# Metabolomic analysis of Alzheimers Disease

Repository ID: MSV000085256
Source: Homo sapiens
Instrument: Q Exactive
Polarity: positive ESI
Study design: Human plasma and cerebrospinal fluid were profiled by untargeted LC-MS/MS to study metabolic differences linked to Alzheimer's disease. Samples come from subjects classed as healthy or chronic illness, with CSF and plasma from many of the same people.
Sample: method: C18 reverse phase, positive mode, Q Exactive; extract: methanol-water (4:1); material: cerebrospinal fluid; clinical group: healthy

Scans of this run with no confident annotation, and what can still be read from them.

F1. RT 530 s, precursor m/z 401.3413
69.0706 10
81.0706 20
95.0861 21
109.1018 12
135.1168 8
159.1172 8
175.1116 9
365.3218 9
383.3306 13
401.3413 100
Likely 7-Oxocholesterol, CC(C)CCCC(C)C1CCC2C3C(=O)C=C4CC(O)CCC4(C)C3CCC12C or a close isomer (C27H44O2, [M+H]+). Class: Steroids and steroid derivatives. Confidence 0.75.
Structure candidates for C27H44O2 [M+H]+, most likely first: 7-Oxocholesterol, CC(C)CCCC(C)C1CCC2C3C(=O)C=C4CC(O)CCC4(C)C3CCC12C 0.44 | CC(C)CCCC(C)C1CCC2C3C(=O)C4OC45CCCCC5(C)C3CCC12C 0.06 | 7-Dehydrocholesterol 5,6-oxide, CC(C)CCCC(C)C1CCC2C3=CC4OC45CC(O)CCC5(C)C3CCC21C 0.04 | none of these 0.46
Peak assignments: 69.0706: C5H9+ | 81.0706: C6H9+ | 95.0861: C7H11+ | 109.1018: C8H13+ | 135.1168: C10H15+ | 159.1172: C12H15+ | 175.1116: C12H15O+ | 365.3218: C27H41+ (2 H2O lost) | 401.3413: precursor

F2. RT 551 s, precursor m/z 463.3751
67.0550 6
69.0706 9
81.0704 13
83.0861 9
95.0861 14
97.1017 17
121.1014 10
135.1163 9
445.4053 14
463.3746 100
Fragments with one fitting formula: 121.1014 C9H13+, 97.1017 C7H13+, 95.0861 C7H11+, 83.0861 C6H11+, 81.0704 C6H9+, 69.0706 C5H9+, 67.0550 C5H7+.

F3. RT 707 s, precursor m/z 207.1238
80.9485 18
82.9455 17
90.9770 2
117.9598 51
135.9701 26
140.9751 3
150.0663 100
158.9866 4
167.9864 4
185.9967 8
Composition C10H15N4O+; not identified further. A better scan would help confirm this. Much of the strong signal is not assigned to this ion.
